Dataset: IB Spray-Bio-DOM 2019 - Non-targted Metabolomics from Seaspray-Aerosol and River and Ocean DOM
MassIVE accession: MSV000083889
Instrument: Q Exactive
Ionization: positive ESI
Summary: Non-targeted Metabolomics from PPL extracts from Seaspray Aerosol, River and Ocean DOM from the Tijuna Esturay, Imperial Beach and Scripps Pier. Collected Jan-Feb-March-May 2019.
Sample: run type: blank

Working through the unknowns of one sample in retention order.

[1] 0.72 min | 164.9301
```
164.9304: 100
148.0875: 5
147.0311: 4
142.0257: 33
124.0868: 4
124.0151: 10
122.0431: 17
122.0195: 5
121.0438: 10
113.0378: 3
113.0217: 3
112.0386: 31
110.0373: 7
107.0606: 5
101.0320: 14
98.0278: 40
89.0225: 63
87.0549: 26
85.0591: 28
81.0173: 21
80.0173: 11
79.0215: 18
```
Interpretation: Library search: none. Formula: undetermined.

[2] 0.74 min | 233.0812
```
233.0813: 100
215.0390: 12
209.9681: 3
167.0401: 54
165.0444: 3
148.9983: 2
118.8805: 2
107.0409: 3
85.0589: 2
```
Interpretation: Best ion formula, uncertain: C13H13O4+. This ion alone may not settle the call.

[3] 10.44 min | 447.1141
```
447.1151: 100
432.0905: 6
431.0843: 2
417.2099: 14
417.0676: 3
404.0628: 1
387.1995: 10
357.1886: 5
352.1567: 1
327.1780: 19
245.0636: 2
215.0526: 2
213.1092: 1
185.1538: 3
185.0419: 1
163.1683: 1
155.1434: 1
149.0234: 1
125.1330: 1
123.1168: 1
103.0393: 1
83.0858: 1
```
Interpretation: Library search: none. Formula: undetermined.

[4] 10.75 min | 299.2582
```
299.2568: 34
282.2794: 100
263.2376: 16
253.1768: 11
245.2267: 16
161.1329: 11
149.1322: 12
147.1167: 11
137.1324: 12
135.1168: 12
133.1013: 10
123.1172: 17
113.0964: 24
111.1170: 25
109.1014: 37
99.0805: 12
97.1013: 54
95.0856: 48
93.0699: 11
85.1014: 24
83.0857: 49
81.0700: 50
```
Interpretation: C18H35O3+; most likely C18H34O3 as [M+H]+. No structure assigned. Class: Fatty Acyls.
Peaks:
- 81.0700: C6H9+
- 83.0857: C6H11+
- 85.1014: C6H13+
- 93.0699: C7H9+
- 95.0856: C7H11+
- 97.1013: C7H13+
- 99.0805: C6H11O+
- 109.1014: C8H13+
- 111.1170: C8H15+
- 113.0964: C7H13O+
- 123.1172: C9H15+
- 133.1013: C10H13+
- 135.1168: C10H15+
- 137.1324: C10H17+
- 147.1167: C11H15+
- 149.1322: C11H17+
- 161.1329: C12H17+
- 245.2267: C18H29+ (loss of 3 H2O)
- 263.2376: C18H31O+ (loss of 2 H2O)
- 299.2568: C18H35O3+ (precursor)
Possible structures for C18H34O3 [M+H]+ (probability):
- 9-Oxooctadecanoic acid, CCCCCCCCCC(=O)CCCCCCCC(=O)O, p=46%
- 10-Oxooctadecanoic acid, CCCCCCCCC(=O)CCCCCCCCC(=O)O, p=5%
- FA 18:1+1O, CCCCCCCCC1OC1CCCCCCCC(=O)O, p=4%
- not listed, p=45%

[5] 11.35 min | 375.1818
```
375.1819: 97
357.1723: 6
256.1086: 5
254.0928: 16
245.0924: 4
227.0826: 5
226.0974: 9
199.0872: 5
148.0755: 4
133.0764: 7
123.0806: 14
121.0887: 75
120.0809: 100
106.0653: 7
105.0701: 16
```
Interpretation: C22H23N4O2+; most likely C22H22N4O2 as [M+H]+. No structure assigned.
Peaks:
- 105.0701: C8H9+
- 106.0653: C7H8N+
- 120.0809: C8H10N+
- 121.0887: C8H11N+•
- 123.0806: C8H11O+
- 133.0764: C8H9N2+
- 199.0872: C12H11N2O+
- 226.0974: C13H12N3O+
- 227.0826: C13H11N2O2+
- 254.0928: C14H12N3O2+
- 256.1086: C14H14N3O2+
- 357.1723: C22H21N4O+ (loss of H2O)
- 375.1819: C22H23N4O2+ (precursor)
Possible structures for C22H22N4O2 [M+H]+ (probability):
- 4,6-bis[(2,4-dimethylphenyl)diazenyl]benzene-1,3-diol, Cc1ccc(N=Nc2cc(N=Nc3ccc(C)cc3C)c(O)cc2O)c(C)c1, p=10%
- Cc1ccc(NN=c2ccc(=O)c(=NNc3ccc(C)cc3C)c2=O)c(C)c1, p=10%
- not listed, p=80%

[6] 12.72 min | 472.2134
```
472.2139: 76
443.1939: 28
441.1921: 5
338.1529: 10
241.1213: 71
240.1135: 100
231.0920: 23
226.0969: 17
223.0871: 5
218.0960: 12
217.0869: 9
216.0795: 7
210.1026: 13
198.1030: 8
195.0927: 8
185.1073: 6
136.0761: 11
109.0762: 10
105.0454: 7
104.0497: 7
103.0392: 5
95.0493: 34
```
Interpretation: Best ion formula, uncertain: C30H26N5O+.
Peaks:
- 95.0493: C6H7O+
- 104.0497: C7H6N+
- 105.0454: C6H5N2+
- 109.0762: C6H9N2+
- 136.0761: C8H10NO+
- 185.1073: C12H13N2+
- 195.0927: C13H11N2+
- 198.1030: C12H12N3+
- 210.1026: C13H12N3+
- 218.0960: C16H12N+
- 223.0871: C14H11N2O+
- 226.0969: C13H12N3O+
- 231.0920: C16H11N2+
- 240.1135: C14H14N3O+
- 241.1213: C14H15N3O+•
- 472.2139: C30H26N5O+ (precursor)

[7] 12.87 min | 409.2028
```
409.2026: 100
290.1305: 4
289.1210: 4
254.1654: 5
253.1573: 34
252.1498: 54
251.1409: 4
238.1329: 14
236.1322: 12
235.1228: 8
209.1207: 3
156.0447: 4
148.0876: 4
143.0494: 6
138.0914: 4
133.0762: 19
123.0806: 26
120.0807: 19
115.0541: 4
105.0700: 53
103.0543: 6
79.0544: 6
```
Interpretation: C26H25N4O+; most likely C26H24N4O as [M+H]+. No structure assigned. Class: Naphthalenes.
Peaks:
- 79.0544: C6H7+
- 103.0543: C8H7+
- 105.0700: C8H9+
- 115.0541: C9H7+
- 120.0807: C8H10N+
- 123.0806: C8H11O+
- 133.0762: C8H9N2+
- 138.0914: C8H12NO+
- 143.0494: C10H7O+
- 148.0876: C8H10N3+
- 156.0447: C10H6NO+
- 235.1228: C16H15N2+
- 252.1498: C16H18N3+
- 253.1573: C16H19N3+•
- 254.1654: C16H20N3+
- 409.2026: C26H25N4O+ (precursor)
Possible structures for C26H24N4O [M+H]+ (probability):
- Oil red O, Cc1ccc(C)c(N=Nc2cc(C)c(N=Nc3c(O)ccc4ccccc34)cc2C)c1, p=31%
- Cc1cccc(N=Nc2ccc(N=Nc3c(O)ccc4ccccc34)c(C)c2C)c1C, p=17%
- Cc1cc(N=Nc2c(O)ccc3ccccc23)c(C)cc1N=Nc1cccc(C)c1C, p=9%
- Cc1ccc(N=Nc2cc(C)c(N=Nc3c(O)ccc4ccccc34)cc2C)c(C)c1, p=6%
- Cc1cccc(N=Nc2c(C)ccc(N=Nc3c(O)ccc4ccccc34)c2C)c1C, p=4%
- not listed, p=33%
